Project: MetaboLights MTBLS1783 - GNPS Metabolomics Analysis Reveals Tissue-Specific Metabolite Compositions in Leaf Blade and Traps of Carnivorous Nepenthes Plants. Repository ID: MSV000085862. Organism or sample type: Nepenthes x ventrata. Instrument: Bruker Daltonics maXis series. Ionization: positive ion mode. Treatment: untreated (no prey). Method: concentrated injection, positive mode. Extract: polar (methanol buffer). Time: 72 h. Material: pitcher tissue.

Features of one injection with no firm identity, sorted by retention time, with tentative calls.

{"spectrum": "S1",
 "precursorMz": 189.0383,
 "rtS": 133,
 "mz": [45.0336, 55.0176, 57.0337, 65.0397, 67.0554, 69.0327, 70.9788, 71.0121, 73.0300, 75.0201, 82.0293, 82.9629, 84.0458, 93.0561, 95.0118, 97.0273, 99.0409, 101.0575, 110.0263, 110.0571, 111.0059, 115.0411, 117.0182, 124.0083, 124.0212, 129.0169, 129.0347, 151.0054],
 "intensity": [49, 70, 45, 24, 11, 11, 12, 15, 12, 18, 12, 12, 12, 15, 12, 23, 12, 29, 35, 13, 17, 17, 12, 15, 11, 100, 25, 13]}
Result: Tentative composition C7H9O6+. This scan alone may not settle the call.

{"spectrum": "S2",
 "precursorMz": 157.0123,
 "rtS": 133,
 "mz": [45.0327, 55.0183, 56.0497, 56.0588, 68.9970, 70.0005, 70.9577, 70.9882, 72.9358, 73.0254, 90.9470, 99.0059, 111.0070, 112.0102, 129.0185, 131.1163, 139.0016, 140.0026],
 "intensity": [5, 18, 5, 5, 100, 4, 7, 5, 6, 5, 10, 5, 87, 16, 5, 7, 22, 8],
 "annotation": ["", "C3H3O+ loss of C3H2O4", "", "", "C3HO2+ loss of C3H4O3", "", "", "", "", "", "", "", "C5H3O3+ loss of CH2O2", "", "C5H5O4+ loss of CO", "", "", ""]}
Result: Ion C6H5O5+, likely [M+H]+ of C6H4O5; structure open. This scan alone may not settle the call. Confidence 0.82.
Chance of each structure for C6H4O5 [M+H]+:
  4-hydroxy-6-oxopyran-2-carboxylic acid, O=C(O)c1cc(O)cc(=O)o1, p=0.19
  2-hydroxy-6-oxopyran-4-carboxylic acid, O=C(O)c1cc(O)oc(=O)c1, p=0.08
  none of these, p=0.73

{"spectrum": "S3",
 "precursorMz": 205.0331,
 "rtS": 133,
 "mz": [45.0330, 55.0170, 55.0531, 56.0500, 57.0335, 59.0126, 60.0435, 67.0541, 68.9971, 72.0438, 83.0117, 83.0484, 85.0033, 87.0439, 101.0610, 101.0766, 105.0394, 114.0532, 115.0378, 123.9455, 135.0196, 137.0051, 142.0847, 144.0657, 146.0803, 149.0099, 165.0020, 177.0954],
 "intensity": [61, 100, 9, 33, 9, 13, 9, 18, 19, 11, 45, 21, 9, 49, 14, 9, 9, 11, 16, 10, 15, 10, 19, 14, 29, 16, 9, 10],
 "annotation": ["C2H5O+ loss of C5H4O6", "C3H3O+ loss of C4H6O6", "C4H7+ loss of C3H2O7", "", "C3H5O+ loss of C4H4O6", "C2H3O2+ loss of C5H6O5", "", "", "C3HO2+ loss of C4H8O5", "", "C4H3O2+ loss of C3H6O5", "C5H7O+ loss of C2H2O6", "", "C4H7O2+ loss of C3H2O5", "", "", "", "", "C5H7O3+ loss of C2H2O4", "", "", "", "", "", "", "", "C4H5O7+ loss of C3H4", ""]}
Result: Tentative composition C7H9O7+. Confidence 0.86.

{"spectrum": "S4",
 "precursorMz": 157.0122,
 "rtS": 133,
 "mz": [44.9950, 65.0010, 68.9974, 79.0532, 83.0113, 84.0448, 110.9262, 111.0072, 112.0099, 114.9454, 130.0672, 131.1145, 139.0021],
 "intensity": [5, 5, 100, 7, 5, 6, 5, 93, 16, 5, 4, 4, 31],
 "annotation": ["", "", "C3HO2+ loss of C3H4O3", "", "", "", "", "C5H3O3+ loss of CH2O2", "", "", "", "", ""]}
Result: Ion C6H5O5+, likely [M+H]+ of C6H4O5; structure open. This scan alone may not settle the call. Confidence 0.83.
Chance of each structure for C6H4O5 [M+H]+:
  4-hydroxy-6-oxopyran-2-carboxylic acid, O=C(O)c1cc(O)cc(=O)o1, p=0.19
  2-hydroxy-6-oxopyran-4-carboxylic acid, O=C(O)c1cc(O)oc(=O)c1, p=0.08
  none of these, p=0.73

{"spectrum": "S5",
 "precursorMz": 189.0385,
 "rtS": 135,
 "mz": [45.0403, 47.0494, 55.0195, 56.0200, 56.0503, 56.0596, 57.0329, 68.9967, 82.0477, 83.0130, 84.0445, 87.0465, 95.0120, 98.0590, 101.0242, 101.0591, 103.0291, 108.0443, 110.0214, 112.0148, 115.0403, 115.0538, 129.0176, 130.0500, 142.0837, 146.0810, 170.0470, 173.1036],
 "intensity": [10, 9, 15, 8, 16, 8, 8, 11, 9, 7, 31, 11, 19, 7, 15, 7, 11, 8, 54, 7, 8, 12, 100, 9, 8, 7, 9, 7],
 "annotation": ["", "", "", "", "", "", "C3H5O+ loss of C4H4O5", "C3HO2+ loss of C4H8O4", "", "C4H3O2+ loss of C3H6O4", "", "", "C5H3O2+ loss of C2H6O4", "", "C4H5O3+ loss of C3H4O3", "C5H9O2+ loss of C2O4", "", "", "", "", "", "", "C5H5O4+ loss of C2H4O2", "", "", "", "", ""]}
Result: Tentative composition C7H9O6+. Confidence 0.86.
Chance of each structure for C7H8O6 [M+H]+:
  methyl 5-hydroxy-3,4-dioxooxane-2-carboxylate, COC(=O)C1OCC(O)C(=O)C1=O, p=0.14
  dimethyl 2,4-dioxopentanedioate, COC(=O)C(=O)CC(=O)C(=O)OC, p=0.10
  2-(methoxycarbonylmethyl)but-2-enedioic acid, COC(=O)CC(=CC(=O)O)C(=O)O, p=0.08
  none of these, p=0.68

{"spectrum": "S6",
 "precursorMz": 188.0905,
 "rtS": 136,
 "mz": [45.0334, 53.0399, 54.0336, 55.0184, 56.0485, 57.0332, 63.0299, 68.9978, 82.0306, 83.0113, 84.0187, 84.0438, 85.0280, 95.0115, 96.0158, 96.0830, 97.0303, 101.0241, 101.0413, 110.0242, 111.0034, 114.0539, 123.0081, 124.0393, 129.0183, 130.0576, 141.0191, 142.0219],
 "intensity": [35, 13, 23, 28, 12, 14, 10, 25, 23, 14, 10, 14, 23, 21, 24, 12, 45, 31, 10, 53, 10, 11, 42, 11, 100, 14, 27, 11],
 "annotation": ["C2H5O+ loss of C6H9NO3", "", "C3H4N+ loss of C5H10O4", "C3H3O+ loss of C5H11NO3", "C3H6N+ loss of C5H8O4", "C3H5O+ loss of C5H9NO3", "", "C3HO2+ loss of C5H13NO2", "", "", "", "C4H6NO+ loss of C4H8O3", "C4H5O2+ loss of C4H9NO2", "", "", "", "", "C4H5O3+ loss of C4H9NO", "", "C5H4NO2+ loss of C3H10O2", "", "C5H8NO2+ loss of C3H6O2", "", "C6H6NO2+ loss of C2H8O2", "C5H5O4+ loss of C3H9N", "", "", ""]}
Result: Ion C8H14NO4+, likely [M+H]+ of C8H13NO4; structure open. Confidence 0.73.

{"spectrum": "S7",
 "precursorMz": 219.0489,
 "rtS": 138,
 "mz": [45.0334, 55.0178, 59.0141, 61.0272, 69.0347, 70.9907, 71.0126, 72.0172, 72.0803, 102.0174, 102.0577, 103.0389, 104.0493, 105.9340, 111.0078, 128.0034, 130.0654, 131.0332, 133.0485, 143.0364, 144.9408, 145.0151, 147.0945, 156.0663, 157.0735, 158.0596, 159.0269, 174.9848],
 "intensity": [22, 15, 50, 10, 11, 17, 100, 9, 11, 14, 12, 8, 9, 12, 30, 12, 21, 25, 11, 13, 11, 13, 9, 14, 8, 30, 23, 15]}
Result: Tentative composition C8H11O7+.

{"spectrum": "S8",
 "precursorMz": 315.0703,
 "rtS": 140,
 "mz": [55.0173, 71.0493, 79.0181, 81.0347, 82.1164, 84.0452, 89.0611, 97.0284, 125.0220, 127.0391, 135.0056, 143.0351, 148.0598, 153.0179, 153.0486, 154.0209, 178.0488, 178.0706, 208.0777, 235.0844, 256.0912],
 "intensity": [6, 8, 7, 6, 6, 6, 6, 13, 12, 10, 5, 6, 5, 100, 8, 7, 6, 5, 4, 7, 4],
 "annotation": ["C3H3O+", "C4H7O+", "C5H3O+", "", "", "", "", "C5H5O2+", "C6H5O3+ loss of C7H10O6", "C6H7O3+ loss of C7H8O6", "", "", "", "C7H5O4+ loss of C6H10O5", "", "", "", "", "", "", ""]}
Result: Ion C13H15O9+, likely [M+H]+ of C13H14O9; structure open. Confidence 0.76.

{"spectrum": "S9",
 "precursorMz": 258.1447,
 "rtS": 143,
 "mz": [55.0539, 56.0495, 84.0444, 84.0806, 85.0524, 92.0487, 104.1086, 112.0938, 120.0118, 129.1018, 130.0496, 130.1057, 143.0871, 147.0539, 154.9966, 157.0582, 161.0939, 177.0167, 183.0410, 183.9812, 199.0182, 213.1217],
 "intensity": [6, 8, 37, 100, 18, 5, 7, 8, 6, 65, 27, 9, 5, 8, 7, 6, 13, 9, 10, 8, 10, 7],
 "annotation": ["C4H7+", "C3H6N+", "C4H6NO+ loss of C7H14N2O3", "C5H10N+ loss of C6H10N2O4", "", "C6H6N+ loss of C5H14N2O4", "", "", "", "C6H13N2O+ loss of C5H7NO3", "C5H8NO3+ loss of C6H12N2O", "", "", "", "", "", "C9H11N3+•", "", "", "", "", "C10H17N2O3+ loss of CH3NO"]}
Result: Tentative composition C11H20N3O4+. This scan alone may not settle the call. Confidence 0.78.

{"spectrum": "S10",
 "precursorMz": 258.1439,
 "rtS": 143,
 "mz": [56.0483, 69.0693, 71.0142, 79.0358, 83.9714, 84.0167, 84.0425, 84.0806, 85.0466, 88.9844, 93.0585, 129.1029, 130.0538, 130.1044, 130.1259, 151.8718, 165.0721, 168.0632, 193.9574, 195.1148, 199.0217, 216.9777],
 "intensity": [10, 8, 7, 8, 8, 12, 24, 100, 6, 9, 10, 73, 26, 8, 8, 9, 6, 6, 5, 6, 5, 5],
 "annotation": ["C3H6N+", "C5H9+ loss of C6H11N3O4", "", "", "", "", "", "C5H10N+ loss of C6H10N2O4", "", "", "", "C6H13N2O+ loss of C5H7NO3", "", "", "", "", "", "", "", "", "", ""]}
Result: Ion C11H20N3O4+, likely [M+H]+ of C11H19N3O4; structure open. This scan alone may not settle the call. Confidence 0.71.

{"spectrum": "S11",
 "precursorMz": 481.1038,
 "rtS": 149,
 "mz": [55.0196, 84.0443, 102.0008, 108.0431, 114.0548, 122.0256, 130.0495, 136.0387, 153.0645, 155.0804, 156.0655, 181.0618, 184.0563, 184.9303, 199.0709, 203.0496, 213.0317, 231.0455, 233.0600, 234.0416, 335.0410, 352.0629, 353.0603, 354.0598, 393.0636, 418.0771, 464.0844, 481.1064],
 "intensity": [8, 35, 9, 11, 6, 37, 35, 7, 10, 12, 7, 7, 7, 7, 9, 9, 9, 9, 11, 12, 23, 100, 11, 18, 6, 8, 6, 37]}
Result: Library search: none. No confident formula. Mass differences fit C5H7NO3 to 352.0629. Small ions: 130.0495 C5H8NO3+, 114.0548 C5H8NO2+, 84.0443 C4H6NO+. Often a marker: 84.0443 (glutamate or glutamine fragment); isomers are possible.

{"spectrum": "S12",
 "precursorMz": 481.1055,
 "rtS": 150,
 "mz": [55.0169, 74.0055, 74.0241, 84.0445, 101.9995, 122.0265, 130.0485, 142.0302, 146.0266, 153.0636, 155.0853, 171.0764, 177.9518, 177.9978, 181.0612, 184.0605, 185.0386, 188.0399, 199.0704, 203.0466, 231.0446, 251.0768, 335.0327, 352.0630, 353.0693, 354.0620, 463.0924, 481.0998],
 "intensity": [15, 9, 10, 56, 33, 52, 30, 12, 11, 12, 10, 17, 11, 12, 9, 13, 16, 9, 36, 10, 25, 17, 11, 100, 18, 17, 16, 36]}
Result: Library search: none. No confident formula. Mass differences fit C5H7NO3 to 352.0630. Small ions: 155.0853 C12H11+, 84.0445 C4H6NO+, 74.0241 C2H4NO2+, 55.0169 C3H3O+. Often a marker: 84.0445 (glutamate or glutamine fragment); isomers are possible.

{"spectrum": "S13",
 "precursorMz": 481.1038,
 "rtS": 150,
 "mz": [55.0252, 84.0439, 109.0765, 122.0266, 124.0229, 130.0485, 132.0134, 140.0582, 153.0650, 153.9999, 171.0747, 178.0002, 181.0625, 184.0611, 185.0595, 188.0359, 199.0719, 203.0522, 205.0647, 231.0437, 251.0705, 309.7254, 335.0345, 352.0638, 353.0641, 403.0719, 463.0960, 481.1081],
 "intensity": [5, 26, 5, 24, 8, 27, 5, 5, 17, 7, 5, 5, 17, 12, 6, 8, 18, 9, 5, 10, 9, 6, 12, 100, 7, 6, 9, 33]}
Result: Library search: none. Candidate ion formulas, none certain: C16H25N4O9S2+ (97% of fragment height). Mass differences fit C5H7NO3 to 352.0638. Small ions: 109.0765 C6H9N2+, 84.0439 C4H6NO+. Often a marker: 84.0439 (glutamate or glutamine fragment); isomers are possible.

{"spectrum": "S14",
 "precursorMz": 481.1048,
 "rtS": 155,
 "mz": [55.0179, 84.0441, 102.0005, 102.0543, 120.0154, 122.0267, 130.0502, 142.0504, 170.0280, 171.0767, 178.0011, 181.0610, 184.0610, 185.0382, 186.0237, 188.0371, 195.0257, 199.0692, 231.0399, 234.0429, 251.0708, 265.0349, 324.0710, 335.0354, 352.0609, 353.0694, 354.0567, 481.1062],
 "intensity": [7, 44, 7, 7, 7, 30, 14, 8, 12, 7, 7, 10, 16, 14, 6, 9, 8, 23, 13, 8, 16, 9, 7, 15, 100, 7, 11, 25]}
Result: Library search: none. No confident formula. Small ions: 142.0504 C6H8NO3+, 130.0502 C5H8NO3+, 102.0543 C4H8NO2+, 84.0441 C4H6NO+, 55.0179 C3H3O+. Often a marker: 84.0441 (glutamate or glutamine fragment); isomers are possible.

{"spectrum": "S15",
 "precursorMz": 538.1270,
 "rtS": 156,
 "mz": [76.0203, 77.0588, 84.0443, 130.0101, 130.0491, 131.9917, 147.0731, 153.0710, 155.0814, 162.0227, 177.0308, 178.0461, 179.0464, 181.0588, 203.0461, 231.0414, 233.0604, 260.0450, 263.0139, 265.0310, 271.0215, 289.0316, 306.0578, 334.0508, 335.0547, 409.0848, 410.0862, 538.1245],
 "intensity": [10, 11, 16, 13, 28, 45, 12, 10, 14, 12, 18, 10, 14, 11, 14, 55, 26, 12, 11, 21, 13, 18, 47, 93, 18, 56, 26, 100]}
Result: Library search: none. No confident formula. Mass differences fit C5H7NO3 to 409.0848. Small ions: 130.0491 C5H8NO3+, 84.0443 C4H6NO+, 77.0588 C3H9O2+. Often a marker: 84.0443 (glutamate or glutamine fragment); isomers are possible.

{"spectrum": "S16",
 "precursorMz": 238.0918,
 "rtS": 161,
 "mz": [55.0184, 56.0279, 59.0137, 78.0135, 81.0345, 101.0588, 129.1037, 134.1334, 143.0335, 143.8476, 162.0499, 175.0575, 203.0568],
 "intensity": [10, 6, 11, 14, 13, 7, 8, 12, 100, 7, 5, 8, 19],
 "annotation": ["C3H3O+ loss of C5H13NO6", "", "C2H3O2+ loss of C6H13NO5", "", "", "C5H9O2+ loss of C3H7NO5", "", "", "C6H7O4+ loss of C2H9NO3", "", "", "", ""]}
Result: Ion C8H16NO7+, likely [M+NH4]+ of C8H12O7; structure open. This scan alone may not settle the call. Confidence 0.90.

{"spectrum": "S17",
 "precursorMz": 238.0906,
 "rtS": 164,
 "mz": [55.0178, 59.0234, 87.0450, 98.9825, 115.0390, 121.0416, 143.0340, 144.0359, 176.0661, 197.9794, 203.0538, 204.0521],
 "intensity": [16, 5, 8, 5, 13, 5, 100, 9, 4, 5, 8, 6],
 "annotation": ["C3H3O+ loss of C5H13NO6", "", "C4H7O2+ loss of C4H9NO5", "", "C5H7O3+ loss of C3H9NO4", "", "C6H7O4+ loss of C2H9NO3", "", "", "", "C8H11O6+ loss of H2O + NH3", ""]}
Result: Ion C8H16NO7+, likely [M+NH4]+ of C8H12O7; structure open. This scan alone may not settle the call. Confidence 0.93.

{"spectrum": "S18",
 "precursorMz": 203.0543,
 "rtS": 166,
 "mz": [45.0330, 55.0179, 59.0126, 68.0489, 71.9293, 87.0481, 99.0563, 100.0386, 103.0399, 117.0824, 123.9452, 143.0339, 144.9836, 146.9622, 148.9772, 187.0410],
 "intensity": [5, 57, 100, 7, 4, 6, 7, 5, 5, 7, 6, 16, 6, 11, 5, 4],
 "annotation": ["C2H5O+ loss of C6H6O5", "C3H3O+ loss of C5H8O5", "C2H3O2+ loss of C6H8O4", "", "", "", "", "", "C4H7O3+ loss of C4H4O3", "", "", "C6H7O4+ loss of C2H4O2", "", "", "", ""]}
Result: The ion is C8H11O6+. This scan alone may not settle the call. Confidence 0.94.

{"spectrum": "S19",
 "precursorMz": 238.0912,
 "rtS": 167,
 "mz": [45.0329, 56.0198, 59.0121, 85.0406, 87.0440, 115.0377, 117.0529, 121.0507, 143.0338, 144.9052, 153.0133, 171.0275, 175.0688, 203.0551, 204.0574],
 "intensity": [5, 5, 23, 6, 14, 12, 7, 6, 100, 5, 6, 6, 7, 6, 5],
 "annotation": ["C2H5O+ loss of C6H11NO6", "", "C2H3O2+ loss of C6H13NO5", "", "C4H7O2+ loss of C4H9NO5", "", "", "", "C6H7O4+ loss of C2H9NO3", "", "", "C7H7O5+ loss of CH9NO2", "", "C8H11O6+ loss of H2O + NH3", ""]}
Result: Tentative composition C8H16NO7+. Confidence 0.79.
Chance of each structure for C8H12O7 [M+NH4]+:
  dimethyl citrate, COC(=O)CC(O)(CC(=O)O)C(=O)OC, p=0.36
  none of these, p=0.64
